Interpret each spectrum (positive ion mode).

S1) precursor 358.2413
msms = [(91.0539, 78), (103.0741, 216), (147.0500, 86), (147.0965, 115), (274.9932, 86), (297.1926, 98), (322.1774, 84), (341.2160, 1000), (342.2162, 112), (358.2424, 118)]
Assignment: C15H36NO8+; most likely C15H32O8 as [M+NH4]+. No structure assigned. Likely class: Organooxygen compounds. This scan alone may not settle the call. It comes off at 2.0 min.
Chance of each structure for C15H32O8 [M+NH4]+: COCCOCCOCCOCCOCCOCCOCCO: 0.40 | OCCCOCCOCCOCCOCCOCCOCCO: 0.22 | CC(O)COCCOCCOCCOCCOCCOCCO: 0.03 | something else: 0.35
Peak formulas, by exact mass: 358.2424 = C15H36NO8+ precursor | 341.2160 = C15H33O8+ (loss of NH3) | 297.1926 = C13H29O7+ (loss of C2H7NO) | 103.0741 = C5H11O2+ | 91.0539 = C7H7+

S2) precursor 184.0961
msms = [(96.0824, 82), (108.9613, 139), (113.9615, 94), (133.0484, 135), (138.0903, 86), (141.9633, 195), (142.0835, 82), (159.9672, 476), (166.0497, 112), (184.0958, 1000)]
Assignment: Composition C9H14NO3+; not identified further. This scan alone may not settle the call. It comes off at 1.4 min.

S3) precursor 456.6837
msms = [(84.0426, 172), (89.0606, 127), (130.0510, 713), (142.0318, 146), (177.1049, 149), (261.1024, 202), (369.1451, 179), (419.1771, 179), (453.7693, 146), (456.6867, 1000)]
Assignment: Small ions: 89.0606 C4H9O2+. It comes off at 7.2 min.

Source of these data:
Sample origin: Citrus sinensis
Instrument: maXis 4G
Sample metadata: material: leaf; extract: ethanol (100%)
Project: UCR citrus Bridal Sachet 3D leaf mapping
